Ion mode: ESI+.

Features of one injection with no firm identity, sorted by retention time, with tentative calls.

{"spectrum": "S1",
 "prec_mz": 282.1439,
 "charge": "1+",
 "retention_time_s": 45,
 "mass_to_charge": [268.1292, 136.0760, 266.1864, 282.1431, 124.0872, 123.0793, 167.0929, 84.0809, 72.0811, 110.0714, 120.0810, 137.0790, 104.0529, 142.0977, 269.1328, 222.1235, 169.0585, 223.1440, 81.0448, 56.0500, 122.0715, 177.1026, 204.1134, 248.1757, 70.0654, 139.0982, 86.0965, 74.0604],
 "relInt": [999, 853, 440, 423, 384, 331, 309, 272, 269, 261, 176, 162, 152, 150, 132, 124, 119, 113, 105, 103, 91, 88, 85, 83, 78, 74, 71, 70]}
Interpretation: Losses from the precursor: C2H4O2 to 222.1235. By mass alone: 142.0977 C6H12N3O+, 139.0982 C6H11N4+, 136.0760 C8H10NO+, 124.0872 C6H10N3+, 122.0715 C6H8N3+, 120.0810 C8H10N+, 110.0714 C5H8N3+, 86.0965 C5H12N+, 84.0809 C5H10N+, 81.0448 C4H5N2+, 74.0604 C3H8NO+, 72.0811 C4H10N+, 70.0654 C4H8N+, 56.0500 C3H6N+. Possible markers: 136.0760 (tyrosine immonium), 120.0810 (phenylalanine immonium), 110.0714 (histidine immonium). Formula: undetermined. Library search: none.

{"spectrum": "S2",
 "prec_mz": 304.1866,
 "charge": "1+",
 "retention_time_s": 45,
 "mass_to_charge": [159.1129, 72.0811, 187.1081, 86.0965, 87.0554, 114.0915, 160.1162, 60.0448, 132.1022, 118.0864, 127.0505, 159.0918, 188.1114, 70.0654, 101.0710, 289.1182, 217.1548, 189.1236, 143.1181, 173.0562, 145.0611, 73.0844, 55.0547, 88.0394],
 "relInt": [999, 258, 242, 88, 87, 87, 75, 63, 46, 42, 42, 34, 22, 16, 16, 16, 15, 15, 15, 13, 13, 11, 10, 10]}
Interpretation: Tentatively Ser-Val-Val, CC(C)C(NC(=O)C(NC(=O)C(N)CO)C(C)C)C(=O)O or a related isomer (C13H25N3O5, [M+H]+). Likely class: Polypeptides.
Peaks: 60.0448 = C2H6NO+; 72.0811 = C4H10N+; 86.0965 = C5H12N+; 87.0554 = C3H7N2O+; 114.0915 = C6H12NO+; 118.0864 = C5H12NO2+; 127.0505 = C5H7N2O2+; 132.1022 = C6H14NO2+; 159.1129 = C7H15N2O2+; 187.1081 = C8H15N2O3+
Chance of each structure for C13H25N3O5 [M+H]+: Ser-Val-Val, CC(C)C(NC(=O)C(NC(=O)C(N)CO)C(C)C)C(=O)O: 0.66; something else: 0.34

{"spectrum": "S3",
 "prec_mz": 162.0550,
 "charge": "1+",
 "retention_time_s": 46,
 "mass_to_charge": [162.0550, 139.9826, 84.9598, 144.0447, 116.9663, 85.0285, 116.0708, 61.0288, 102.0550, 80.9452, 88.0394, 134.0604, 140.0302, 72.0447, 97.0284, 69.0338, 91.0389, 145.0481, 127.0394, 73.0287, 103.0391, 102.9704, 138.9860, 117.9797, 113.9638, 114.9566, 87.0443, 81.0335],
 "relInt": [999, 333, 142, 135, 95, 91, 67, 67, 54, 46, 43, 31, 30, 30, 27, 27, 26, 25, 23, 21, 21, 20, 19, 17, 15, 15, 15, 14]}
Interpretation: Best ion formula, uncertain: C9H8NO2+.

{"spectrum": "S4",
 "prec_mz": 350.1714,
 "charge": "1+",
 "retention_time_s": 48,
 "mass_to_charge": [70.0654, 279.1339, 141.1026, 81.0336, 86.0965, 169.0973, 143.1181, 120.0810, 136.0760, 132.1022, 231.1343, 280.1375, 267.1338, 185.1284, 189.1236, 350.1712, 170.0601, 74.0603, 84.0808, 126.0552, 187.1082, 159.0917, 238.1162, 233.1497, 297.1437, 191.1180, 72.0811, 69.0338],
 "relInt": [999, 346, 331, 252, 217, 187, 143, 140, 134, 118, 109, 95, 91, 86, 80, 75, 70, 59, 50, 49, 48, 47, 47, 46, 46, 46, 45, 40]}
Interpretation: Tentatively Ala-Pro-Tyr, CC(N)C(=O)N1CCCC1C(=O)NC(Cc1ccc(O)cc1)C(=O)O or a related isomer (C17H23N3O5, [M+H]+).
Peaks: 70.0654 = C4H8N+; 72.0811 = C4H10N+; 74.0603 = C3H8NO+; 81.0336 = C5H5O+; 84.0808 = C5H10N+; 86.0965 = C5H12N+; 120.0810 = C8H10N+; 126.0552 = C6H8NO2+; 132.1022 = C6H14NO2+; 136.0760 = C8H10NO+; 141.1026 = C7H13N2O+; 143.1181 = C7H15N2O+; 159.0917 = C10H11N2+; 169.0973 = C8H13N2O2+; 170.0601 = C11H8NO+; 185.1284 = C9H17N2O2+; 187.1082 = C8H15N2O3+; 189.1236 = C8H17N2O3+; 191.1180 = C11H15N2O+; 231.1343 = C10H19N2O4+; 267.1338 = C13H19N2O4+; 279.1339 = C14H19N2O4+; 350.1712 = C17H24N3O5+ (precursor)
Chance of each structure for C17H23N3O5 [M+H]+: Ala-Pro-Tyr, CC(N)C(=O)N1CCCC1C(=O)NC(Cc1ccc(O)cc1)C(=O)O: 0.69; something else: 0.31

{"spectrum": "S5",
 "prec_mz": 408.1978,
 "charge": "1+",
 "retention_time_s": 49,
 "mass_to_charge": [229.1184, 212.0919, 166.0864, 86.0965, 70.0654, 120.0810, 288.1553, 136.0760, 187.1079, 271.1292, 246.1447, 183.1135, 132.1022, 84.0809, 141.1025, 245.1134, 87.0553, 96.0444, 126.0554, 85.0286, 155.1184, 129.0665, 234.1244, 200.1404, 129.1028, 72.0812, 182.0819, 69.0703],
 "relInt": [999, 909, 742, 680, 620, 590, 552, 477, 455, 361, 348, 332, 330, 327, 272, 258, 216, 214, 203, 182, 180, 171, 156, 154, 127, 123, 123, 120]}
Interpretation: Likely formula C16H29N3O9 ([M+H]+, ion C16H30N3O9+).
Peaks: 69.0703 = C5H9+; 70.0654 = C4H8N+; 72.0812 = C4H10N+; 84.0809 = C5H10N+; 85.0286 = C4H5O2+; 86.0965 = C5H12N+; 87.0553 = C3H7N2O+; 96.0444 = C5H6NO+; 120.0810 = C8H10N+; 126.0554 = C6H8NO2+; 129.0665 = C5H9N2O2+; 129.1028 = C6H13N2O+; 132.1022 = C6H14NO2+; 136.0760 = C8H10NO+; 141.1025 = C7H13N2O+; 155.1184 = C8H15N2O+; 166.0864 = C9H12NO2+; 182.0819 = C9H12NO3+; 183.1135 = C9H15N2O2+; 187.1079 = C8H15N2O3+; 200.1404 = C9H18N3O2+; 212.0919 = C10H14NO4+; 229.1184 = C10H17N2O4+; 234.1244 = C14H18O3+•; 245.1134 = C10H17N2O5+; 246.1447 = C10H20N3O4+; 271.1292 = C12H19N2O5+; 288.1553 = C12H22N3O5+

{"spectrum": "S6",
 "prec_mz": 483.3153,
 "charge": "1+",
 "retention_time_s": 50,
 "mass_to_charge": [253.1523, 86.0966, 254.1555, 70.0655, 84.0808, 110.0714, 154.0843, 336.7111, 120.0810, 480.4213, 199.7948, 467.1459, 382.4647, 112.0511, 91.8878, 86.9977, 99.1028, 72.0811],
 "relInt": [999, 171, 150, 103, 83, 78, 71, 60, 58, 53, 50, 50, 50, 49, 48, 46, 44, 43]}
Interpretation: Best ion formula, uncertain: C22H44N4NaO6+. Likely class: Carboxylic acids and derivatives.
Peaks: 70.0655 = C4H8N+; 72.0811 = C4H10N+; 84.0808 = C5H10N+; 86.0966 = C5H12N+; 110.0714 = C5H8N3+; 112.0511 = C4H6N3O+; 120.0810 = C8H10N+; 154.0843 = C6H13NNaO2+; 253.1523 = C11H22N2NaO3+

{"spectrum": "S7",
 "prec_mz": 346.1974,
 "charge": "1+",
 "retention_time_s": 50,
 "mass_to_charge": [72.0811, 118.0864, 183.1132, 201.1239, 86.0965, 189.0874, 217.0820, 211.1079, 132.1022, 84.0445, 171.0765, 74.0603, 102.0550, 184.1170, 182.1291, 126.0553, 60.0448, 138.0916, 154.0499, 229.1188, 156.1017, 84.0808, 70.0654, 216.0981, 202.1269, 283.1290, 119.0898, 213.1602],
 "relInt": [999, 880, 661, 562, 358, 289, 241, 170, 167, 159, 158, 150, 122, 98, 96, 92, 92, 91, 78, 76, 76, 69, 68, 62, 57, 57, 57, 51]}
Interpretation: Tentatively Glu-Val-Val, CC(C)C(NC(=O)C(NC(=O)C(N)CCC(=O)O)C(C)C)C(=O)O or a related isomer (C15H27N3O6, [M+H]+). Likely class: Polypeptides.
Peaks: 60.0448 = C2H6NO+; 70.0654 = C4H8N+; 72.0811 = C4H10N+; 74.0603 = C3H8NO+; 84.0445 = C4H6NO+; 84.0808 = C5H10N+; 86.0965 = C5H12N+; 102.0550 = C4H8NO2+; 118.0864 = C5H12NO2+; 126.0553 = C6H8NO2+; 132.1022 = C6H14NO2+; 138.0916 = C8H12NO+; 154.0499 = C7H8NO3+; 156.1017 = C8H14NO2+; 171.0765 = C7H11N2O3+; 182.1291 = C9H16N3O+; 183.1132 = C9H15N2O2+; 189.0874 = C7H13N2O4+; 201.1239 = C9H17N2O3+; 211.1079 = C10H15N2O3+; 213.1602 = C11H21N2O2+; 216.0981 = C8H14N3O4+; 217.0820 = C8H13N2O5+; 229.1188 = C10H17N2O4+; 283.1290 = C13H19N2O5+
Chance of each structure for C15H27N3O6 [M+H]+: Glu-Val-Val, CC(C)C(NC(=O)C(NC(=O)C(N)CCC(=O)O)C(C)C)C(=O)O: 0.60; something else: 0.40

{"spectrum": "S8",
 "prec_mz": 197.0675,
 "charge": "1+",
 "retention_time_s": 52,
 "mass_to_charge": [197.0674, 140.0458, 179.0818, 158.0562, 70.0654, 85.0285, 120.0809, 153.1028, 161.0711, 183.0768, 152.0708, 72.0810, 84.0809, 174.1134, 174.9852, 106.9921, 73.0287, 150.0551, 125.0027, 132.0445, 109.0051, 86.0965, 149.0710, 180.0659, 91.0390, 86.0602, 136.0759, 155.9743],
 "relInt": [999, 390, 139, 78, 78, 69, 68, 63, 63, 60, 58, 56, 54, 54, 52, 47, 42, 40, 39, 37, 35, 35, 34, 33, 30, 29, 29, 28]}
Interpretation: Ion formula C7H9N4O3+; adduct and structure open. This scan alone may not settle the call.

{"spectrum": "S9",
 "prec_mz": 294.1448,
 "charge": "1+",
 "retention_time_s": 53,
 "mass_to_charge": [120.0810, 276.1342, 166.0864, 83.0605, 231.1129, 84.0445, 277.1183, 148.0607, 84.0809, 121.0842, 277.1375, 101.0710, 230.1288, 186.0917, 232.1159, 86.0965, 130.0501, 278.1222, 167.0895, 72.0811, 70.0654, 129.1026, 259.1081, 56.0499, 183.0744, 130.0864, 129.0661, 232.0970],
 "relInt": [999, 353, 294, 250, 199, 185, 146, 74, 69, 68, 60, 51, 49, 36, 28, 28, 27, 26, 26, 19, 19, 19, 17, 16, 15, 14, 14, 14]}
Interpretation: Tentatively Gln-Phe, NC(=O)CCC(N)C(=O)NC(Cc1ccccc1)C(=O)O or a related isomer (C14H19N3O4, [M+H]+). Likely class: Carboxylic acids and derivatives.
Peaks: 83.0605 = C4H7N2+; 84.0445 = C4H6NO+; 84.0809 = C5H10N+; 101.0710 = C4H9N2O+; 120.0810 = C8H10N+; 148.0607 = C5H10NO4+; 166.0864 = C9H12NO2+; 230.1288 = C13H16N3O+; 231.1129 = C13H15N2O2+; 276.1342 = C14H18N3O3+; 277.1183 = C14H17N2O4+
Chance of each structure for C14H19N3O4 [M+H]+: Gln-Phe, NC(=O)CCC(N)C(=O)NC(Cc1ccccc1)C(=O)O: 0.68; something else: 0.32

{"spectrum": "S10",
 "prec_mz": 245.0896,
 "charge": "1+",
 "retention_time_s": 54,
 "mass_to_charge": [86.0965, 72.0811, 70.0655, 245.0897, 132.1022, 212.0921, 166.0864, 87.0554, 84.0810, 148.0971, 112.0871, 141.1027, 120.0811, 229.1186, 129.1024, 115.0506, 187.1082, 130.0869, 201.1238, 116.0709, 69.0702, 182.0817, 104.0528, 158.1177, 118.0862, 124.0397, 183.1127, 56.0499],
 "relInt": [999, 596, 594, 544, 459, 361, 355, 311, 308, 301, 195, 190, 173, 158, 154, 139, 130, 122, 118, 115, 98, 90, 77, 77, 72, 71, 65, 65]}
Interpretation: Likely Glycyl-phenylalanine, NCC(=O)NC(Cc1ccccc1)C(=O)O or a close isomer (C11H14N2O3, [M+Na]+). Likely class: Carboxylic acids and derivatives. Another ion of the same compound would help confirm this.
Peaks: 56.0499 = C3H6N+; 69.0702 = C5H9+; 70.0655 = C4H8N+; 72.0811 = C4H10N+; 84.0810 = C5H10N+; 86.0965 = C5H12N+; 87.0554 = C3H7N2O+; 115.0506 = C4H7N2O2+; 116.0709 = C5H10NO2+; 118.0862 = C5H12NO2+; 120.0811 = C8H10N+; 124.0397 = C6H6NO2+; 130.0869 = C6H12NO2+; 141.1027 = C7H13N2O+; 166.0864 = C9H12NO2+; 182.0817 = C9H12NO3+; 245.0897 = C11H14N2NaO3+ (precursor)

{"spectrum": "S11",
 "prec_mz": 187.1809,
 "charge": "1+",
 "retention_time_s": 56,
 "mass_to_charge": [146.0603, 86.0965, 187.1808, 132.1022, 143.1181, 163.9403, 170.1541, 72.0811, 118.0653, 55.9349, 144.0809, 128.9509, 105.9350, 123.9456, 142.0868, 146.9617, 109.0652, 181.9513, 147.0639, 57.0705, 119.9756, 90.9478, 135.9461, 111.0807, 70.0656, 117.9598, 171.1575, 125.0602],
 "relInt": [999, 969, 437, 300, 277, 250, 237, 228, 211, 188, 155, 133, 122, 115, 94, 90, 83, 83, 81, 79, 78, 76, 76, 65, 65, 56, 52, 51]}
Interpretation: Likely formula C10H22N2O ([M+H]+, ion C10H23N2O+). Some main peaks are unassigned, so the spectrum may be mixed.

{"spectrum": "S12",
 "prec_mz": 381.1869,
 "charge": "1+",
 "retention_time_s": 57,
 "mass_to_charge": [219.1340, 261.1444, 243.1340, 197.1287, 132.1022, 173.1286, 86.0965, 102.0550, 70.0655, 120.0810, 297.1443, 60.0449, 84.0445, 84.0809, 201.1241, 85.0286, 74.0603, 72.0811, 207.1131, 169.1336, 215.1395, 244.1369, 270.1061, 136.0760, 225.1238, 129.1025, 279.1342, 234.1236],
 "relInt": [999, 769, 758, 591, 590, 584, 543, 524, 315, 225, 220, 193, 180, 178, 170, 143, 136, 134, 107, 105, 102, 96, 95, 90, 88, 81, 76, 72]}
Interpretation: Likely formula C15H28N2O9 ([M+H]+, ion C15H29N2O9+).
Peaks: 60.0449 = C2H6NO+; 70.0655 = C4H8N+; 72.0811 = C4H10N+; 74.0603 = C3H8NO+; 84.0445 = C4H6NO+; 84.0809 = C5H10N+; 85.0286 = C4H5O2+; 86.0965 = C5H12N+; 102.0550 = C4H8NO2+; 120.0810 = C8H10N+; 129.1025 = C6H13N2O+; 132.1022 = C6H14NO2+; 136.0760 = C8H10NO+; 169.1336 = C9H17N2O+; 173.1286 = C8H17N2O2+; 197.1287 = C10H17N2O2+; 201.1241 = C9H17N2O3+; 207.1131 = C11H15N2O2+; 215.1395 = C10H19N2O3+; 219.1340 = C9H19N2O4+; 243.1340 = C11H19N2O4+; 261.1444 = C11H21N2O5+; 279.1342 = C14H19N2O4+; 297.1443 = C14H21N2O5+

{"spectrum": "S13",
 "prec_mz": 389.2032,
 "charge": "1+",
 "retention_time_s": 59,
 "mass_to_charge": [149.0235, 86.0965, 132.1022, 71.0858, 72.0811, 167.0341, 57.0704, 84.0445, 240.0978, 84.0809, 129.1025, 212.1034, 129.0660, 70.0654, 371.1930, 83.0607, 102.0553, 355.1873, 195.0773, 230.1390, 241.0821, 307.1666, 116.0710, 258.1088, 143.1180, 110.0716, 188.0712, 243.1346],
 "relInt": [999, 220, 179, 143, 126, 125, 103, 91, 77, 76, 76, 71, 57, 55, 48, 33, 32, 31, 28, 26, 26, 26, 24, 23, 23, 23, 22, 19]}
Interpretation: Likely formula C16H28N4O7 ([M+H]+, ion C16H29N4O7+).
Peaks: 57.0704 = C4H9+; 70.0654 = C4H8N+; 71.0858 = C5H11+; 72.0811 = C4H10N+; 84.0445 = C4H6NO+; 84.0809 = C5H10N+; 86.0965 = C5H12N+; 129.0660 = C5H9N2O2+; 129.1025 = C6H13N2O+; 132.1022 = C6H14NO2+; 149.0235 = C8H5O3+; 167.0341 = C8H7O4+; 212.1034 = C9H14N3O3+; 240.0978 = C10H14N3O4+; 371.1930 = C16H27N4O6+

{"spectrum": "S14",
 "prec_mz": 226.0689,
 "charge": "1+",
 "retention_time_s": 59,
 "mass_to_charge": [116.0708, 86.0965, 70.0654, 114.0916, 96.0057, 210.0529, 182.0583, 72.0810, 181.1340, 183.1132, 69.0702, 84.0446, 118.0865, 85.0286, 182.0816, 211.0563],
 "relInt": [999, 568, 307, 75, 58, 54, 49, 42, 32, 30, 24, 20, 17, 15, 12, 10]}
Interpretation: Likely formula C8H13NO5 ([M+Na]+, ion C8H13NNaO5+). Likely class: Carboxylic acids and derivatives. Another ion of the same compound would help confirm this.
Peaks: 70.0654 = C4H8N+; 72.0810 = C4H10N+; 86.0965 = C5H12N+; 96.0057 = C2H3NNaO2+; 114.0916 = C6H12NO+; 116.0708 = C5H10NO2+

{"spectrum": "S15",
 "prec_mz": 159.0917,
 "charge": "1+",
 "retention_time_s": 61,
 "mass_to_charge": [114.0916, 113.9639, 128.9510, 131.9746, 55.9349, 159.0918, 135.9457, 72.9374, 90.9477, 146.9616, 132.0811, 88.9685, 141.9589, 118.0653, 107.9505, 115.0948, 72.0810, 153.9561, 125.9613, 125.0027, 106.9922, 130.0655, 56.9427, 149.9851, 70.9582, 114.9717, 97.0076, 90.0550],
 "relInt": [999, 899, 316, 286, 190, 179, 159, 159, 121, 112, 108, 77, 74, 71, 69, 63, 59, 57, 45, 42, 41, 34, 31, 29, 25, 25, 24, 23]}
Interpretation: Best ion formula, uncertain: C10H11N2+. Some main peaks are unassigned, so the spectrum may be mixed.

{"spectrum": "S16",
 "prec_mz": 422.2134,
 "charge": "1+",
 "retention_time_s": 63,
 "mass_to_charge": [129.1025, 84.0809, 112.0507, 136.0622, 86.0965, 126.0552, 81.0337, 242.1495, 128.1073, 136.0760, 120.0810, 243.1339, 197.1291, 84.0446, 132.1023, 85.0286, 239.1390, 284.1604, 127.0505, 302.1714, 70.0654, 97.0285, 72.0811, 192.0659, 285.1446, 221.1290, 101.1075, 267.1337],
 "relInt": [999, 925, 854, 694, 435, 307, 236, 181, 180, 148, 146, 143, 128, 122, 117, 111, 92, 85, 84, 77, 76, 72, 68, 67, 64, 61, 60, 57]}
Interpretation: Losses from the precursor: C6H12O6 to 242.1495. By mass alone: 136.0760 C8H10NO+, 136.0622 C5H6N5+, 132.1023 C6H14NO2+, 129.1025 C6H13N2O+, 128.1073 C7H14NO+, 127.0505 C5H7N2O2+, 126.0552 C6H8NO2+, 120.0810 C8H10N+, 112.0507 C4H6N3O+, 101.1075 C5H13N2+, 97.0285 C5H5O2+, 86.0965 C5H12N+, 85.0286 C4H5O2+, 84.0809 C5H10N+, 84.0446 C4H6NO+, 81.0337 C5H5O+, 72.0811 C4H10N+, 70.0654 C4H8N+. Possible markers: 136.0622 (protonated adenine), 86.0965 (leucine or isoleucine immonium), 84.0809 (lysine or pipecolate immonium). Ranked ion formulas (unconfirmed): C17H32N3O9+, score 0.34. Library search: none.

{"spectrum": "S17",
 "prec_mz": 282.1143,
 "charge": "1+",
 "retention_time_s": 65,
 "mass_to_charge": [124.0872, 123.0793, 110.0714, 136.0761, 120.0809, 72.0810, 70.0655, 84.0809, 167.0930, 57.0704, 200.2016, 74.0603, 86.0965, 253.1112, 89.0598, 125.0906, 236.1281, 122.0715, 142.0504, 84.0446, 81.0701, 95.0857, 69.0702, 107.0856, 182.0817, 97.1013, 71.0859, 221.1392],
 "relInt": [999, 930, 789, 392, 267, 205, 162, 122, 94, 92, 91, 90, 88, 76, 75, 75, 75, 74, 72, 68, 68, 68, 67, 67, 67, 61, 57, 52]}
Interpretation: By mass alone: 167.0930 C7H11N4O+, 136.0761 C8H10NO+, 120.0809 C8H10N+, 107.0856 C8H11+, 97.1013 C7H13+, 95.0857 C7H11+, 89.0598 C4H9O2+, 86.0965 C5H12N+, 84.0809 C5H10N+, 84.0446 C4H6NO+, 81.0701 C6H9+, 74.0603 C3H8NO+, 72.0810 C4H10N+, 71.0859 C5H11+, 70.0655 C4H8N+, 69.0702 C5H9+, 57.0704 C4H9+. Possible markers: 136.0761 (tyrosine immonium), 120.0809 (phenylalanine immonium), 70.0655 (proline immonium). Formula: undetermined. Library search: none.

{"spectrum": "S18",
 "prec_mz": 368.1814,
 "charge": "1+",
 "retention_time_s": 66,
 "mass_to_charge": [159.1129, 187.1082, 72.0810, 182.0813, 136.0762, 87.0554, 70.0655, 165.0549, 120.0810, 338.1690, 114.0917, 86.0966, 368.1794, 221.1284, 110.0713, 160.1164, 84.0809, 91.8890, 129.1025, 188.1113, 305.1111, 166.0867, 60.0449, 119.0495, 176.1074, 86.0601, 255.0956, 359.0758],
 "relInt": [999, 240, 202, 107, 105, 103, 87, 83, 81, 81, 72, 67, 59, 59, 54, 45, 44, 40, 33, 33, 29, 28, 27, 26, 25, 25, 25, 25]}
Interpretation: Tentatively Ser-Val-Tyr, CC(C)C(NC(=O)C(N)CO)C(=O)NC(Cc1ccc(O)cc1)C(=O)O or a related isomer (C17H25N3O6, [M+H]+).
Peaks: 70.0655 = C4H8N+; 72.0810 = C4H10N+; 84.0809 = C5H10N+; 86.0966 = C5H12N+; 87.0554 = C3H7N2O+; 110.0713 = C5H8N3+; 114.0917 = C6H12NO+; 120.0810 = C8H10N+; 136.0762 = C8H10NO+; 159.1129 = C7H15N2O2+; 165.0549 = C9H9O3+; 182.0813 = C9H12NO3+; 187.1082 = C8H15N2O3+; 221.1284 = C12H17N2O2+; 368.1794 = C17H26N3O6+ (precursor)
Chance of each structure for C17H25N3O6 [M+H]+: Ser-Val-Tyr, CC(C)C(NC(=O)C(N)CO)C(=O)NC(Cc1ccc(O)cc1)C(=O)O: 0.32; Val-Ser-Tyr, CC(C)C(N)C(=O)NC(CO)C(=O)NC(Cc1ccc(O)cc1)C(=O)O: 0.09; something else: 0.59

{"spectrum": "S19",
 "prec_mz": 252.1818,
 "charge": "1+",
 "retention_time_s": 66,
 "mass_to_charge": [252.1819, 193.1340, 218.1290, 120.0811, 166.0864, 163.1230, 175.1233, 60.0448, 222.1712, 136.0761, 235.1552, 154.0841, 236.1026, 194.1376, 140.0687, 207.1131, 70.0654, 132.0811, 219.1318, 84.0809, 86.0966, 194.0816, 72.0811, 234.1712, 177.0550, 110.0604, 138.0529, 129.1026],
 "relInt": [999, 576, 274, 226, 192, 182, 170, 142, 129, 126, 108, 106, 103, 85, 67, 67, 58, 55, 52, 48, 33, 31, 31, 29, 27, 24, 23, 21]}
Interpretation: Best ion formula, uncertain: C12H22N5O+.
Peaks: 60.0448 = C2H6NO+; 70.0654 = C4H8N+; 72.0811 = C4H10N+; 84.0809 = C5H10N+; 86.0966 = C5H12N+; 110.0604 = C6H8NO+; 120.0811 = C8H10N+; 132.0811 = C9H10N+; 136.0761 = C8H10NO+; 140.0687 = C5H8N4O+•; 163.1230 = C10H15N2+; 175.1233 = C11H15N2+; 193.1340 = C11H17N2O+; 222.1712 = C11H20N5+; 234.1712 = C12H20N5+; 235.1552 = C12H19N4O+; 252.1819 = C12H22N5O+ (precursor)
Chance of each structure for C12H21N5O [M+H]+: Arglecin, CC(C)Cc1ncc(CCCNC(=N)N)[nH]c1=O: 0.32; CC(C)C1C(=O)C(CCCNC(=N)N)=NC=C1N: 0.04; CC(C)c1ncc(CCCCN=C(N)N)[nH]c1=O (in silico): 0.03; something else: 0.61
